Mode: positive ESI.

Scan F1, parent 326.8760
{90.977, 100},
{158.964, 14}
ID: Likely salt cluster ion: C2H6O6Cl2Na4K+. (p = 0.97). RT = 455 s

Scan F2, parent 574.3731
{99.044, 20} <C5H7O2+>,
{109.101, 4} <C8H13+>,
{123.117, 52} <C9H15+>,
{143.070, 8} <C7H11O3+>,
{151.112, 25} <C10H15O+>,
{164.070, 41} <C9H10NO2+>,
{209.154, 7} <C13H21O2+>,
{221.154, 16} <C14H21O2+>,
{267.159, 8} <C15H23O4+>,
{276.195, 100} <C17H26NO2+>,
{311.184, 6} <C17H27O5+>,
{444.238, 9} <C25H34NO6+>,
{462.248, 13} <C25H36NO7+>,
{574.375, 81} <precursor>
ID: C33H52NO7+; most likely C33H51NO7 as [M+H]+. No structure assigned. (p = 0.72). RT = 403 s

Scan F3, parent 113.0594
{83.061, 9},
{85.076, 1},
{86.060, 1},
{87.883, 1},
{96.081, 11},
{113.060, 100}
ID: C6H9O2+; most likely C6H8O2 as [M+H]+. No structure assigned. RT = 542 s

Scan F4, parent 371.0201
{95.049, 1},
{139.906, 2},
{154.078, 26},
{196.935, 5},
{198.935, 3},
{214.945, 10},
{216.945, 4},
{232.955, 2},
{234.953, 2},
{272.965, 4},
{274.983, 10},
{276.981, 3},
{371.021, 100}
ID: Likely inorganic or metal-containing ion. (p = 0.80). RT = 456 s

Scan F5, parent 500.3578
{83.086, 34} <C6H11+>,
{90.977, 21},
{113.059, 30} <C6H9O2+>,
{125.132, 13} <C9H17+>,
{158.964, 15},
{159.968, 4},
{197.153, 100} <C12H21O2+>,
{226.951, 13},
{227.955, 8},
{237.221, 13} <C16H29O+>
ID: Tentative composition C27H50NO7+. (p = 0.64). RT = 420 s.
Candidates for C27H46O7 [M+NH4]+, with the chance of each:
- CC(=CCC(=O)OCC(O)C1OC(=O)C(O)=C1O)CCCC(C)CCCC(C)CCCC(C)C, p=0.14
- something else, p=0.86

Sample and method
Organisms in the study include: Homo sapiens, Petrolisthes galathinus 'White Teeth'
MS platform: Q Exactive
Study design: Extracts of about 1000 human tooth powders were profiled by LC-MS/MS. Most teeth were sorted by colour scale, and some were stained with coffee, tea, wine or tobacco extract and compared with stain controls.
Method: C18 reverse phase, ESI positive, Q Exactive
Extract: methanol-water (1:1)
Data set: phase2 1000 teeth
